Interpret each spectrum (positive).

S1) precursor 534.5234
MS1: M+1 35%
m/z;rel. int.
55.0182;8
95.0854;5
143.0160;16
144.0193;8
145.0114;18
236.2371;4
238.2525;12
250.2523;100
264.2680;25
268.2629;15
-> A weak lead: Cer 35:1;O2, C35H69NO3, [M+H-H2O]+. This ion alone may not settle the call. (p = 0.51). Eluted at 19.9 min. Collision energy 27.5.
Annotated peaks: m/z 55.0182 C3H3O+; m/z 95.0854 C7H11+; m/z 236.2371 C16H30N+; m/z 238.2525 C16H32N+; m/z 250.2523 C17H32N+; m/z 264.2680 C18H34N+; m/z 268.2629 C17H34NO+

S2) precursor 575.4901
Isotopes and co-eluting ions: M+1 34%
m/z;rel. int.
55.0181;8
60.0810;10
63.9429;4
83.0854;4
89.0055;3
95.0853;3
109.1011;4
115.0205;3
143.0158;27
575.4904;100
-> The ion is C34H68KN2O2+. This ion alone may not settle the call. Eluted at 20.0 min. Collision energy 27.5.

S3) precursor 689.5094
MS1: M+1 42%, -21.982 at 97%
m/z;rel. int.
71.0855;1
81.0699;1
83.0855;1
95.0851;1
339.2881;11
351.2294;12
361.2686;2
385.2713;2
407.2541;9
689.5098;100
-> Tentative composition C43H70NaO5+. Eluted at 20.0 min. Collision energy 27.5.
Annotated peaks: m/z 71.0855 C5H11+; m/z 81.0699 C6H9+; m/z 83.0855 C6H11+; m/z 95.0851 C7H11+; m/z 339.2881 C21H39O3+; m/z 351.2294 C22H32NaO2+; m/z 385.2713 C23H38NaO3+; m/z 407.2541 C25H36NaO3+; m/z 689.5098 precursor

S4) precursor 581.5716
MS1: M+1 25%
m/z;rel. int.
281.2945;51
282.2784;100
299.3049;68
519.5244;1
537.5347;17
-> Tentative formulas, best first: C35H73N4O2+, score 0.79. The first would be C35H72N4O2 as [M+H]+. If C35H73N4O2+: main product ions: 537.5347 C34H69N2O2+, 299.3049 C18H39N2O+, 282.2784 C18H36NO+, 281.2945 C18H37N2+. Eluted at 20.0 min. Collision energy 27.5.

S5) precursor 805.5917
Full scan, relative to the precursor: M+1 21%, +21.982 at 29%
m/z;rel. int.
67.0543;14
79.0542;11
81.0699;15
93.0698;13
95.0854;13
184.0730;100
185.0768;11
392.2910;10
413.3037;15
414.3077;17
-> Likely the lipid PE O-42:7 (C47H82NO7P, [M+H]+). What was isolated is the M+1 isotope of that ion. (p = 0.83). Eluted at 20.0 min. Collision energy 27.5.

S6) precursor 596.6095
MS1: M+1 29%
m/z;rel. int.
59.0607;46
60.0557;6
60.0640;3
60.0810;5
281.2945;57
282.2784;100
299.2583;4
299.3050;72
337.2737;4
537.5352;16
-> Losses from the precursor: C3H9N to 537.5352. By mass alone: 60.0810 C3H10N+, 59.0607 C2H7N2+. Eluted at 20.0 min. Collision energy 27.5.

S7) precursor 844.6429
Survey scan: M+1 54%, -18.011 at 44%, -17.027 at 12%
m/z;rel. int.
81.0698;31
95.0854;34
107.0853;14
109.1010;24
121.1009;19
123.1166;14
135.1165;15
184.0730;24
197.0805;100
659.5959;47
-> By mass alone: 135.1165 C10H15+, 123.1166 C9H15+, 121.1009 C9H13+, 109.1010 C8H13+, 107.0853 C8H11+, 95.0854 C7H11+, 81.0698 C6H9+. Eluted at 20.0 min. Collision energy 27.5.

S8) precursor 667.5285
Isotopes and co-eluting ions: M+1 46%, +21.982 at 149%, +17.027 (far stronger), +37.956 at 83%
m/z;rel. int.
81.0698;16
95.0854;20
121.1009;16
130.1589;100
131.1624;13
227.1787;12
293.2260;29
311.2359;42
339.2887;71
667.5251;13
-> By mass alone: 130.1589 C8H20N+, 121.1009 C9H13+, 95.0854 C7H11+, 81.0698 C6H9+. Eluted at 20.0 min. Collision energy 27.5.

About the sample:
MS platform: Thermo Q Exactive Orbitrap
Study design: Heart lipidomics of wild type and CHCHD10 S55L heterozygous knock-in mice fed a control or high fat diet from in utero until 75 days. The study tests how high fat diet alters the heart lipid profile in mutant versus wild type mice.
Sample metadata: run type: pooled QC; method: positive mode; material: Heart; sample source: Heart; chromatography: Reversed phase; Imtakt Cadenza CD-C18 (150 x 2.1mm, 3um)
Data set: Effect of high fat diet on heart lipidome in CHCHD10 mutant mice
